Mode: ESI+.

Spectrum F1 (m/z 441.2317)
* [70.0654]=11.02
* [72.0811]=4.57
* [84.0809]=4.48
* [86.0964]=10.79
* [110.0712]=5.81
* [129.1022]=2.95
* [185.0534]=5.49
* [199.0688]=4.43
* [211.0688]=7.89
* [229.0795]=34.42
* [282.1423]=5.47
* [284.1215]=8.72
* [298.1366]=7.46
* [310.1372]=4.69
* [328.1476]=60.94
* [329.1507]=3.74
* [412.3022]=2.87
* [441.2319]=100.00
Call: Tentative composition C18H34N4NaO7+. Confidence 0.51. RT 123 s.

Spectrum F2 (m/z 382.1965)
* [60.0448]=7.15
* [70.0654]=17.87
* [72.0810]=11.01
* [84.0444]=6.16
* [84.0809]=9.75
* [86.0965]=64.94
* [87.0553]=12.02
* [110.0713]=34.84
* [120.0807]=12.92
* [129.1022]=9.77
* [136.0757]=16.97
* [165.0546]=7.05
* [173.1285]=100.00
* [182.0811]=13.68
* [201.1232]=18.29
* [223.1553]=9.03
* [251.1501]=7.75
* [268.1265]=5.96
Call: Likely formula C18H27N3O6 ([M+H]+, ion C18H28N3O6+). Class: Polypeptides. Confidence 0.99. RT 125 s.
Structure candidates for C18H27N3O6 [M+H]+, most likely first: Ser-Leu-Tyr, CC(C)CC(NC(=O)C(N)CO)C(=O)NC(Cc1ccc(O)cc1)C(=O)O (0.30); Ser-Ile-Tyr, CCC(C)C(NC(=O)C(N)CO)C(=O)NC(Cc1ccc(O)cc1)C(=O)O (0.12); none of these (0.58)

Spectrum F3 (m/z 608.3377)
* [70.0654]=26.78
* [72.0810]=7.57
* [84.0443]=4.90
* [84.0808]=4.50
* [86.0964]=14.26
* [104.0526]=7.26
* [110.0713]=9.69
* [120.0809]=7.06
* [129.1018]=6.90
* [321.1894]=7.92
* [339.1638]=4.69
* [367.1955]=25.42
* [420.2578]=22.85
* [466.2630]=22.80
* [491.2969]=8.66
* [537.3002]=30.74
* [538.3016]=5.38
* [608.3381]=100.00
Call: Likely formula C26H47N7O8 ([M+Na]+, ion C26H47N7NaO8+). Confidence 0.71. RT 128 s.

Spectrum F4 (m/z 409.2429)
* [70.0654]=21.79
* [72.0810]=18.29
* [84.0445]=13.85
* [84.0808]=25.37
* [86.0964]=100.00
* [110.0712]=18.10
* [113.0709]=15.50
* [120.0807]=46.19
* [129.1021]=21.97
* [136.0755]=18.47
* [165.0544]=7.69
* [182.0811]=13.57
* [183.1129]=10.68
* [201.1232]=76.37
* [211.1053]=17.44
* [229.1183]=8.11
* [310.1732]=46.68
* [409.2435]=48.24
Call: By mass alone: 136.0755 C8H10NO+, 120.0807 C8H10N+, 86.0964 C5H12N+, 84.0808 C5H10N+, 70.0654 C4H8N+. Often a marker: 136.0755 (tyrosine immonium), 120.0807 (phenylalanine immonium), 86.0964 (leucine or isoleucine immonium); isomers are possible. RT 128 s.

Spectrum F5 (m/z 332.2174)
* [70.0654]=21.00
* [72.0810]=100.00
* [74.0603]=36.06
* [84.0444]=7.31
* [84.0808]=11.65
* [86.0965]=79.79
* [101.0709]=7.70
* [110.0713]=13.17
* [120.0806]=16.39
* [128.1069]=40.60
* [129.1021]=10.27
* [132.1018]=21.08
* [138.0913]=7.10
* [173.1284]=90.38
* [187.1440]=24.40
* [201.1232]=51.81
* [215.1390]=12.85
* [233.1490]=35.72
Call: Likely formula C15H29N3O5 ([M+H]+, ion C15H30N3O5+). Confidence 0.98. RT 131 s.
Structure candidates for C15H29N3O5 [M+H]+, most likely first: Leu-Thr-Val, CC(C)CC(N)C(=O)NC(C(=O)NC(C(=O)O)C(C)C)C(C)O (0.07); Val-Thr-Leu, CC(C)CC(NC(=O)C(NC(=O)C(N)C(C)C)C(C)O)C(=O)O (0.07); none of these (0.86)

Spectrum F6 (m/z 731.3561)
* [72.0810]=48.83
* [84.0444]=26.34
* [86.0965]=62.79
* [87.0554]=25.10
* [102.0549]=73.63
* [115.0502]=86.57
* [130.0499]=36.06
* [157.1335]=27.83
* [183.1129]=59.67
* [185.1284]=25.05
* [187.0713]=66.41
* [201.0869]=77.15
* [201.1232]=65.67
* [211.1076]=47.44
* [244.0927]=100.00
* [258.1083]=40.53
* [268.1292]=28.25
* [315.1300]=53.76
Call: Likely formula C30H50N8O13 ([M+H]+, ion C30H51N8O13+). Confidence 0.84. RT 131 s.

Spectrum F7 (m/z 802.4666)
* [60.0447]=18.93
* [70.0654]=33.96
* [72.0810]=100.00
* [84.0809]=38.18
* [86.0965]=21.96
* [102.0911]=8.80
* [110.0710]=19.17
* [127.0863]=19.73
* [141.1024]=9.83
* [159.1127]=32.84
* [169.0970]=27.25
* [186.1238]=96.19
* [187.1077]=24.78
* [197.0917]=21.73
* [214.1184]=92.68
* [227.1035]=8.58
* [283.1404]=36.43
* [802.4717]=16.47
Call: By mass alone: 169.0970 C8H13N2O2+, 159.1127 C7H15N2O2+, 84.0809 C5H10N+, 72.0810 C4H10N+, 70.0654 C4H8N+. Often a marker: 84.0809 (lysine or pipecolate immonium), 70.0654 (proline immonium); isomers are possible. RT 132 s.

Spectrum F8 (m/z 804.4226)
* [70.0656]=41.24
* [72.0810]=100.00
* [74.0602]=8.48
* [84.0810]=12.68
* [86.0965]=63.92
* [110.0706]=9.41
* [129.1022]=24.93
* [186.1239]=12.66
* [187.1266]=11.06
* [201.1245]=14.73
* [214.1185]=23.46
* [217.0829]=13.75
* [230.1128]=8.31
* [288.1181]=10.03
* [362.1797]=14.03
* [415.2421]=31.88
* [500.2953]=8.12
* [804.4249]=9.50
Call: Tentative composition C35H59N9NaO11+. This ion alone may not settle the call. Confidence 0.76. RT 133 s.

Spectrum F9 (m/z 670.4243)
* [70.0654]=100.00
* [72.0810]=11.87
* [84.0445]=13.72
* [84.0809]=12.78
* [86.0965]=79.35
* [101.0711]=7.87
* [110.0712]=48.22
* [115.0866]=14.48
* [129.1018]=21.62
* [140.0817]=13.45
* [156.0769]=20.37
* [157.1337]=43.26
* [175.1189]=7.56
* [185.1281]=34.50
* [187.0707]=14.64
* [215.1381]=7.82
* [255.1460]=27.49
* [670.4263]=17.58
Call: Likely formula C30H55N9O8 ([M+H]+, ion C30H56N9O8+). Confidence 0.72. RT 133 s.

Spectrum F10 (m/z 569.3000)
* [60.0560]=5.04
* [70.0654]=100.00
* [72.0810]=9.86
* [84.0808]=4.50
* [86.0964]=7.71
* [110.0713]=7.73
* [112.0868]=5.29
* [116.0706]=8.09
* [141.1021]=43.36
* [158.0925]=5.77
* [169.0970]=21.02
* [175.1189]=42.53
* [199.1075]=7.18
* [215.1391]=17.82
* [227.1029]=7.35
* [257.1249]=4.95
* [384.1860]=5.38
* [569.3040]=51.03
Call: By mass alone: 169.0970 C8H13N2O2+, 141.1021 C7H13N2O+, 116.0706 C5H10NO2+, 72.0810 C4H10N+, 70.0654 C4H8N+. Often a marker: 70.0654 (proline immonium); isomers are possible. RT 133 s.

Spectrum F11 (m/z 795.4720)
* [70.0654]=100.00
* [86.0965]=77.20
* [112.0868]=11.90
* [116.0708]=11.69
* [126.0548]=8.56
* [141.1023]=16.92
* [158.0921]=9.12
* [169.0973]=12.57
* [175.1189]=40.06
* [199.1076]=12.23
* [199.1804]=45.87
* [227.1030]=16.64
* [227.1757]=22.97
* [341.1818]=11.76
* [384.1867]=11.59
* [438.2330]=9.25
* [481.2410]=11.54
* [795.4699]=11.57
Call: Tentative composition C36H63N10O10+. This ion alone may not settle the call. Confidence 0.68. RT 133 s.

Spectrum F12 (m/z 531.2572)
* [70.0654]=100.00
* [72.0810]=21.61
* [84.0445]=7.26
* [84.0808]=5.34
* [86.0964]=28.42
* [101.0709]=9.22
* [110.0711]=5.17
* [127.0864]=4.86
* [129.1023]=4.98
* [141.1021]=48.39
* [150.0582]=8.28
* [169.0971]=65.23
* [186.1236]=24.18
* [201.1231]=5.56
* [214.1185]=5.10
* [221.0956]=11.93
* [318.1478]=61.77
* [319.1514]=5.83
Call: Tentative composition C22H39N6O7S+. Confidence 0.70. RT 136 s.
Structure candidates for C22H38N6O7S [M+H]+, most likely first: CSCCC(NC(=O)C(C)NC(=O)C1CCCN1C(=O)C(NC(=O)C(N)CC(N)=O)C(C)C)C(=O)O (in silico) (0.17); none of these (0.83)

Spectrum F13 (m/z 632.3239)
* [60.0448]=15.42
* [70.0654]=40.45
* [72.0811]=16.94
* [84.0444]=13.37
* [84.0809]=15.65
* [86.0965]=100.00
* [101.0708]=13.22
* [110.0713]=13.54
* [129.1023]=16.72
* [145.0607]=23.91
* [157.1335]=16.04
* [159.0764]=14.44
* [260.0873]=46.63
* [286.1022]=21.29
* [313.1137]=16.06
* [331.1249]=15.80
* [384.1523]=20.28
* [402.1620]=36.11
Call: Likely formula C26H45N7O11 ([M+H]+, ion C26H46N7O11+). Confidence 0.73. RT 136 s.

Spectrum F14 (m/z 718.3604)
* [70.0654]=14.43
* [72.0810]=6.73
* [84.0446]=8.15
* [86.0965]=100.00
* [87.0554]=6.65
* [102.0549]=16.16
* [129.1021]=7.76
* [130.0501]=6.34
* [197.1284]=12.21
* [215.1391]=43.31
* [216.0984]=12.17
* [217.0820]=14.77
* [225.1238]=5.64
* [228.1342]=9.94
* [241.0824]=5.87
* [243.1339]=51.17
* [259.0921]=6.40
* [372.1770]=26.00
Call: Tentative composition C30H52N7O13+. Confidence 0.65. RT 137 s.

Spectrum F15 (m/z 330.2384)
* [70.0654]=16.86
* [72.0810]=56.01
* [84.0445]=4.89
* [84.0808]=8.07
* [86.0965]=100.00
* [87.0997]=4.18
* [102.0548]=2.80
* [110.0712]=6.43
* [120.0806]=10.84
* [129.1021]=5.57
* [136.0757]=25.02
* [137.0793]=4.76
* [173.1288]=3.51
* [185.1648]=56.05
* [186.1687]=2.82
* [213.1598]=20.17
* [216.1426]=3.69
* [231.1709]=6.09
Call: Likely formula C16H31N3O4 ([M+H]+, ion C16H32N3O4+). Confidence 0.98. RT 138 s.
Structure candidates for C16H31N3O4 [M+H]+, most likely first: Leu-Val-Val, CC(C)CC(N)C(=O)NC(C(=O)NC(C(=O)O)C(C)C)C(C)C (0.11); Ile-Val-Val, CCC(C)C(N)C(=O)NC(C(=O)NC(C(=O)O)C(C)C)C(C)C (0.05); Val-Ile-Val, CCC(C)C(NC(=O)C(N)C(C)C)C(=O)NC(C(=O)O)C(C)C (0.05); Val-Leu-Val, CC(C)CC(NC(=O)C(N)C(C)C)C(=O)NC(C(=O)O)C(C)C (0.03); none of these (0.76)

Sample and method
Source: Mus musculus
Mass spectrometer: Q Exactive
Run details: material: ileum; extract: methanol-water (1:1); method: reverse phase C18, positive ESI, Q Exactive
Project: ABX 3D Mouse Plates 1-16
